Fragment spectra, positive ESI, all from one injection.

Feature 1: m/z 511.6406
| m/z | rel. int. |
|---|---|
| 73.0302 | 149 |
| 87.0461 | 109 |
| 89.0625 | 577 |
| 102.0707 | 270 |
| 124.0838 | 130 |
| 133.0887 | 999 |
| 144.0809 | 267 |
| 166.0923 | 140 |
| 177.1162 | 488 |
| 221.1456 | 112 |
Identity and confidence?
Low-mass fragments fit 144.0809 C10H10N+. No formula scored well. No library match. RT 258 s.

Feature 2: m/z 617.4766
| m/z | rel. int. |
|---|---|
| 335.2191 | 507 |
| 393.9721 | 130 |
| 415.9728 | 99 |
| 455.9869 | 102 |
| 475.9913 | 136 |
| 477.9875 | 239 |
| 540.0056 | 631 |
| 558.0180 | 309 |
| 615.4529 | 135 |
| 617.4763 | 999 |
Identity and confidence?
Tentative composition C36H66NaO6+. A better scan would help confirm this. Much of the strong signal is not assigned to this ion. RT 573 s.

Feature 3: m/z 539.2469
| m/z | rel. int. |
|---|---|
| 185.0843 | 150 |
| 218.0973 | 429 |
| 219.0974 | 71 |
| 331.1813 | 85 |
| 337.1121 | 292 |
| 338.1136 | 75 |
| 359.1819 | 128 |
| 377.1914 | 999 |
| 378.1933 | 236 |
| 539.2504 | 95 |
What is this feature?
Losses from the precursor: C6H10O5 to 377.1914, C6H12O6 to 359.1819. No formula scored well. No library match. RT 150 s.

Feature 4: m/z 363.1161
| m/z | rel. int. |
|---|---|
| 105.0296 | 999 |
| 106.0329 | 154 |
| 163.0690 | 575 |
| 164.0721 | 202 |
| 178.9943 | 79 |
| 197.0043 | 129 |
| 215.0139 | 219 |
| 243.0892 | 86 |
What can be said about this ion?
Formula candidates: C18H17F2N2O4+, score 0.16. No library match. RT 408 s.

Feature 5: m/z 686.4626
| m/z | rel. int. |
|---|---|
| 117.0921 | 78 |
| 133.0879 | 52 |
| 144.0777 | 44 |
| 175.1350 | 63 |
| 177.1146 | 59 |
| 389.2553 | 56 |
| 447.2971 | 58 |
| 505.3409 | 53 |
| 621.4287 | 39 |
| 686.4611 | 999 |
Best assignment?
Low-mass fragments fit 117.0921 C6H13O2+. Formula candidates: C40H64NO8+, score 0.20. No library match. RT 540 s.

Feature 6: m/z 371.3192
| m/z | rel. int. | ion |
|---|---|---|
| 83.0876 | 83 |  |
| 95.0855 | 57 | C7H11+ |
| 97.1043 | 83 |  |
| 109.1018 | 82 | C8H13+ |
| 121.1024 | 134 | C9H13+ |
| 123.1170 | 52 | C9H15+ |
| 135.1183 | 99 |  |
| 149.0616 | 90 |  |
| 309.2812 | 999 | C20H37O2+ loss of C2H6O2 |
| 310.2851 | 107 |  |
Which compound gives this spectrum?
[M+H]+ of C22H42O4; a weak lead is 2-(2-hydroxyethoxy)ethyl (Z)-octadec-9-enoate, CCCCCCCCC=CCCCCCCCC(=O)OCCOCCO or something close to it. Likely class: Fatty Acyls. RT 518 s.
Possible structures for C22H42O4 [M+H]+ (probability): 2-(2-hydroxyethoxy)ethyl (Z)-octadec-9-enoate, CCCCCCCCC=CCCCCCCCC(=O)OCCOCCO 0.55 | not listed 0.45

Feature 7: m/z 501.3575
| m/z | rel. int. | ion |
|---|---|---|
| 95.0868 | 94 | C7H11+ |
| 105.0332 | 433 | C7H5O+ |
| 109.1011 | 66 | C8H13+ |
| 163.0755 | 999 | C10H11O2+ |
| 164.0784 | 97 |  |
| 263.2355 | 62 | C18H31O+ |
| 321.2792 | 699 | C21H37O2+ |
| 322.2813 | 187 |  |
| 324.3209 | 60 |  |
| 501.3611 | 80 | precursor |
Annotation?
Tentative composition C31H49O5+. RT 589 s.

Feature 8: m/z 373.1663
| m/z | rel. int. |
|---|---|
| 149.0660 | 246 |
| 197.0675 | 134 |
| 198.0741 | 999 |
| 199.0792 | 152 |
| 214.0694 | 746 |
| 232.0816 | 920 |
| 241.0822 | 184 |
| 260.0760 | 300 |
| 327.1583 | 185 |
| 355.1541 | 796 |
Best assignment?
Tentative composition C19H22FN4O3+. RT 247 s.

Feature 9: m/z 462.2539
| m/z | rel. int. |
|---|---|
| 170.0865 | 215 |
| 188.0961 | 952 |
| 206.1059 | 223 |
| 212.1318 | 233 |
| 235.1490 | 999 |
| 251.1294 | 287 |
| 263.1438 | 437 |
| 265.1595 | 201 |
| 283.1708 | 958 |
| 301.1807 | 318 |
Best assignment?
Tentative composition C18H40NO12+. Another ion of the same compound would help confirm this. RT 138 s.

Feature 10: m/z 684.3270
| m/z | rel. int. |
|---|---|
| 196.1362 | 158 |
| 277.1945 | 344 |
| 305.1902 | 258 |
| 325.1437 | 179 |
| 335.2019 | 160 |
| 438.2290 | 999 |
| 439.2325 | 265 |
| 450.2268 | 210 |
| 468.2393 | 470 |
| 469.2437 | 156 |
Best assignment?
Formula candidates: C39H46N3O8+, score 0.11. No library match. RT 90 s.

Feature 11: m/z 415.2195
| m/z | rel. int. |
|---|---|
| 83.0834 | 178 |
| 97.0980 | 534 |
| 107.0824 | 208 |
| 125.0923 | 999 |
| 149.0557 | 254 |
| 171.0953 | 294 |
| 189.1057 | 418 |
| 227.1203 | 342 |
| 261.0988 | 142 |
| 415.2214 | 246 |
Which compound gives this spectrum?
No formula scored well. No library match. RT 290 s.

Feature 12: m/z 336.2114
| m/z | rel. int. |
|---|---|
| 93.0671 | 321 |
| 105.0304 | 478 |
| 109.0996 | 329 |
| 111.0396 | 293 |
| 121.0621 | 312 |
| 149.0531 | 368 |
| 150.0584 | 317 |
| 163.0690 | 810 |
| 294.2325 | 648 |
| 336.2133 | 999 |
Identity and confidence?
No formula scored well. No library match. RT 354 s.

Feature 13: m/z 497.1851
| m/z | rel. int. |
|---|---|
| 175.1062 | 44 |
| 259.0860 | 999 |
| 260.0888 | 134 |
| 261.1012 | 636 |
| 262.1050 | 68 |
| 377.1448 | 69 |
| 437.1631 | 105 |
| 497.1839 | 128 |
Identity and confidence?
Losses from the precursor: C2H4O2 to 437.1631. Formula candidates: C19H30N4NaO10+, score 0.09. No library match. RT 288 s.

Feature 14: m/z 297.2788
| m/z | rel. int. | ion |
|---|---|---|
| 81.0704 | 531 | C6H9+ |
| 83.0856 | 567 | C6H11+ |
| 93.0700 | 538 | C7H9+ |
| 95.0861 | 704 | C7H11+ |
| 97.1015 | 445 | C7H13+ |
| 107.0856 | 716 | C8H11+ |
| 109.1017 | 484 | C8H13+ |
| 121.1014 | 931 | C9H13+ |
| 135.1169 | 999 | C10H15+ |
| 149.1333 | 630 | C11H17+ |
Best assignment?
Probably FA 18:1 methyl ester, C19H36O2, as [M+H]+. RT 490 s.

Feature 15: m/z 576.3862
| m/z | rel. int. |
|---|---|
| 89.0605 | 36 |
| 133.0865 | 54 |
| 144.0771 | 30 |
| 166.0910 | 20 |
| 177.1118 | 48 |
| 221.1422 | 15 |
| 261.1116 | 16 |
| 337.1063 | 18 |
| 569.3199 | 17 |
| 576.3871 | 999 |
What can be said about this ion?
Low-mass fragments fit 89.0605 C4H9O2+. Formula candidates: C28H54N3O9+, score 0.09. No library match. RT 547 s.

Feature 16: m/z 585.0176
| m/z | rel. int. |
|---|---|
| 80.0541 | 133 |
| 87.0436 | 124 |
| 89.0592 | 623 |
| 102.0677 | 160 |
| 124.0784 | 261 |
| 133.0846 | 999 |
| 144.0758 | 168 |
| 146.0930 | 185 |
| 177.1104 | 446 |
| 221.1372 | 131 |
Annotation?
Low-mass fragments fit 144.0758 C5H10N3O2+, 89.0592 C4H9O2+, 87.0436 C4H7O2+. No formula scored well. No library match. RT 266 s.

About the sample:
Source: Homo sapiens
Instrument: maXis
Preparation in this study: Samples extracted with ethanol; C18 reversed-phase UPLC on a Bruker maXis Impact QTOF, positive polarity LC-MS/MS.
Method: C18 RP-UPLC maXis Impact positive mode
Clinical group: healthy late preterm infant
Material: feces
Accession: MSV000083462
